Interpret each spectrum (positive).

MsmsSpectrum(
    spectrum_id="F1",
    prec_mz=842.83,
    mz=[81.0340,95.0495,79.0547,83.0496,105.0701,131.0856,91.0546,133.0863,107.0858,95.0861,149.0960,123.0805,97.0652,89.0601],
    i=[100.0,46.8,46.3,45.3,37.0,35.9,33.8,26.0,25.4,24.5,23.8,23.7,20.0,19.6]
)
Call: Small ions: 149.0960 C10H13O+, 131.0856 C10H11+, 123.0805 C8H11O+, 107.0858 C8H11+, 105.0701 C8H9+, 97.0652 C6H9O+, 95.0861 C7H11+, 95.0495 C6H7O+, 91.0546 C7H7+, 89.0601 C4H9O2+, 83.0496 C5H7O+, 81.0340 C5H5O+, 79.0547 C6H7+. Possible markers: 91.0546 (benzyl or tropylium), 89.0601 (polyethylene glycol unit). Elutes at 233 s.

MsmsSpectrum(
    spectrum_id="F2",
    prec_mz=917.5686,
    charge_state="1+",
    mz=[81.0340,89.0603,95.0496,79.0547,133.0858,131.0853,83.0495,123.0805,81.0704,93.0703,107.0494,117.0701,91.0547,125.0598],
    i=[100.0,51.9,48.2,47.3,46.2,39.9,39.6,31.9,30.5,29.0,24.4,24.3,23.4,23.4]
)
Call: Ion formula probably C40H86NO21+. The selected precursor is its M+1 isotope peak. Confidence 0.58. Elutes at 237 s.

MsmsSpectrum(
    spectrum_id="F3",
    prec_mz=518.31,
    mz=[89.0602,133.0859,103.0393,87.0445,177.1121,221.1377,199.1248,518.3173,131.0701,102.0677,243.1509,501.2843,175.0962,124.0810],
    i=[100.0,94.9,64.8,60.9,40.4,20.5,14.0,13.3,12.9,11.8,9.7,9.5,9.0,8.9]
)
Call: Small ions: 131.0701 C6H11O3+, 103.0393 C4H7O3+, 89.0602 C4H9O2+, 87.0445 C4H7O2+. Possible markers: 89.0602 (polyethylene glycol unit). Elutes at 237 s.

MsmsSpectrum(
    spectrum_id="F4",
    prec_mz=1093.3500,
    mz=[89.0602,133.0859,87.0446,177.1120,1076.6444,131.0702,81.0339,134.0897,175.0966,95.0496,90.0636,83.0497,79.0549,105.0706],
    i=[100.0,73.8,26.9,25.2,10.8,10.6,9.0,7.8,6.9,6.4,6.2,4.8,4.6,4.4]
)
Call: Small ions: 131.0702 C6H11O3+, 95.0496 C6H7O+, 89.0602 C4H9O2+, 87.0446 C4H7O2+, 81.0339 C5H5O+. Possible markers: 89.0602 (polyethylene glycol unit). Elutes at 238 s.

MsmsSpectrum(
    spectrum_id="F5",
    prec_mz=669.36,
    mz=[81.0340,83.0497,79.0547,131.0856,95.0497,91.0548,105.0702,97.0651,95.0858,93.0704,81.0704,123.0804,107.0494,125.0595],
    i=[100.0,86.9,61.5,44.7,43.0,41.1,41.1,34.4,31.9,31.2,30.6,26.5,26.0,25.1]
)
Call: Small ions: 131.0856 C10H11+, 125.0595 C7H9O2+, 123.0804 C8H11O+, 107.0494 C7H7O+, 105.0702 C8H9+, 97.0651 C6H9O+, 95.0858 C7H11+, 95.0497 C6H7O+, 93.0704 C7H9+, 91.0548 C7H7+, 83.0497 C5H7O+, 81.0704 C6H9+, 81.0340 C5H5O+, 79.0547 C6H7+. Possible markers: 91.0548 (benzyl or tropylium). Elutes at 238 s.

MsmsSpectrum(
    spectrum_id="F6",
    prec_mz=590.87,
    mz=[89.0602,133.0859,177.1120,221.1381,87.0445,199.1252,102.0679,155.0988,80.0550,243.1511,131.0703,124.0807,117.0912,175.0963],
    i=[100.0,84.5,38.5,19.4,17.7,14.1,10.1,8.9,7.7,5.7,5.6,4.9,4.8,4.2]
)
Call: Small ions: 131.0703 C6H11O3+, 89.0602 C4H9O2+, 87.0445 C4H7O2+. Possible markers: 89.0602 (polyethylene glycol unit). Elutes at 239 s.

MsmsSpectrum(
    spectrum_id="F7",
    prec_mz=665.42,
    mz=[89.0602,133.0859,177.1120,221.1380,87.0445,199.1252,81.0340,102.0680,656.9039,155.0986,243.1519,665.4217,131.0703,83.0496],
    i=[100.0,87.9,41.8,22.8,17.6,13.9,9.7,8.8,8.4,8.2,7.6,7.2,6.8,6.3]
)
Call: Small ions: 131.0703 C6H11O3+, 89.0602 C4H9O2+, 87.0445 C4H7O2+, 83.0496 C5H7O+, 81.0340 C5H5O+. Possible markers: 89.0602 (polyethylene glycol unit). Elutes at 244 s.

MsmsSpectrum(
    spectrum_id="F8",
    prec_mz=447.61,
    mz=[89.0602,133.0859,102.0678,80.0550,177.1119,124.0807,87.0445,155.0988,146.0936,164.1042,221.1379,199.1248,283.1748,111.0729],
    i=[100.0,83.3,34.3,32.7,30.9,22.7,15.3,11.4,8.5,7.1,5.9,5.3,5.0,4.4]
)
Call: Small ions: 89.0602 C4H9O2+, 87.0445 C4H7O2+. Possible markers: 89.0602 (polyethylene glycol unit). Elutes at 247 s.

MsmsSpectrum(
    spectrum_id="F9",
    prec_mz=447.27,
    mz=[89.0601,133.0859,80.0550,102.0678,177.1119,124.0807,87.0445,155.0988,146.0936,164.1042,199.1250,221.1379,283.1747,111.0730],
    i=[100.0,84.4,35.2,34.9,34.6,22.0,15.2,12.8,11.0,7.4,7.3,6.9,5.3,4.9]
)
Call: Small ions: 89.0601 C4H9O2+, 87.0445 C4H7O2+. Possible markers: 89.0601 (polyethylene glycol unit). Elutes at 247 s.

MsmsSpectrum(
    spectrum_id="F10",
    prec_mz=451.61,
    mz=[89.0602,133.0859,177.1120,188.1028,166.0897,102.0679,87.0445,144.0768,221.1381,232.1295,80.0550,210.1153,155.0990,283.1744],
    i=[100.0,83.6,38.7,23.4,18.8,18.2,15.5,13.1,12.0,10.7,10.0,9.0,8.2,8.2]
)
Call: Small ions: 144.0768 C5H10N3O2+, 89.0602 C4H9O2+, 87.0445 C4H7O2+. Possible markers: 89.0602 (polyethylene glycol unit). Elutes at 247 s.

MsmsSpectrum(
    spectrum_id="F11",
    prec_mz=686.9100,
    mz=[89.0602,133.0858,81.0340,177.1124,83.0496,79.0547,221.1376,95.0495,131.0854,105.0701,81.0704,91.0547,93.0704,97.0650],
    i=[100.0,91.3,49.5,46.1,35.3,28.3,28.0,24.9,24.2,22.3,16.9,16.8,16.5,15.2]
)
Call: Small ions: 131.0854 C10H11+, 105.0701 C8H9+, 97.0650 C6H9O+, 95.0495 C6H7O+, 93.0704 C7H9+, 91.0547 C7H7+, 89.0602 C4H9O2+, 83.0496 C5H7O+, 81.0704 C6H9+, 81.0340 C5H5O+, 79.0547 C6H7+. Possible markers: 91.0547 (benzyl or tropylium), 89.0602 (polyethylene glycol unit). Elutes at 248 s.

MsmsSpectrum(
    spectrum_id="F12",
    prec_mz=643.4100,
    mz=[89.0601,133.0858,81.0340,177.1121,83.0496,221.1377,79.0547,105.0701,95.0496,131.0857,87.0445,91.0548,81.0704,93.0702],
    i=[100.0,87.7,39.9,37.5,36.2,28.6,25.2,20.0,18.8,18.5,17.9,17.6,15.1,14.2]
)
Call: Small ions: 131.0857 C10H11+, 105.0701 C8H9+, 95.0496 C6H7O+, 93.0702 C7H9+, 91.0548 C7H7+, 89.0601 C4H9O2+, 87.0445 C4H7O2+, 83.0496 C5H7O+, 81.0704 C6H9+, 81.0340 C5H5O+, 79.0547 C6H7+. Possible markers: 91.0548 (benzyl or tropylium), 89.0601 (polyethylene glycol unit). Elutes at 248 s.

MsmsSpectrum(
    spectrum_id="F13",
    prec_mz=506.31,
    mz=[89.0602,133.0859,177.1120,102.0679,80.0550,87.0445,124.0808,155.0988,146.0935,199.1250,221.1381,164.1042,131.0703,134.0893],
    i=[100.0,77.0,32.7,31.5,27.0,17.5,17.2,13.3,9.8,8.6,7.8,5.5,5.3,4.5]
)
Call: Small ions: 131.0703 C6H11O3+, 89.0602 C4H9O2+, 87.0445 C4H7O2+. Possible markers: 89.0602 (polyethylene glycol unit). Elutes at 252 s.

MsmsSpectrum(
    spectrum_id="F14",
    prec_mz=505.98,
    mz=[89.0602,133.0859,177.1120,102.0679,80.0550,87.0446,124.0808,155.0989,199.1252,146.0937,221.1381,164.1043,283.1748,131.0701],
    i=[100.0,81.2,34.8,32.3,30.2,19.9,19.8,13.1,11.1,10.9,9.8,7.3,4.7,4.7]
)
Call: Small ions: 89.0602 C4H9O2+, 87.0446 C4H7O2+. Possible markers: 89.0602 (polyethylene glycol unit). Elutes at 252 s.

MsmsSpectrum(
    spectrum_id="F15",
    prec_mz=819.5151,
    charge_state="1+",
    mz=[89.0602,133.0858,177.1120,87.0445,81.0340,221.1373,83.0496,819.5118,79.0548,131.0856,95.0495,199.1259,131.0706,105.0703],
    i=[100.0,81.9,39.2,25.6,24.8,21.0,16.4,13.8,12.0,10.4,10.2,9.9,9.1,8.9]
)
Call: Small ions: 131.0856 C10H11+, 131.0706 C6H11O3+, 105.0703 C8H9+, 95.0495 C6H7O+, 89.0602 C4H9O2+, 87.0445 C4H7O2+, 83.0496 C5H7O+, 81.0340 C5H5O+, 79.0548 C6H7+. Possible markers: 89.0602 (polyethylene glycol unit). Elutes at 255 s.

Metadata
Source: Homo sapiens
Acquired on: Q Exactive
Study design: Fecal samples from participants of a citizen-science gut microbiome project (American Gut and UK gut) were analysed by mass spectrometry.
Sample: method: Q Exactive; material: feces
Project: AMG SeedGrant
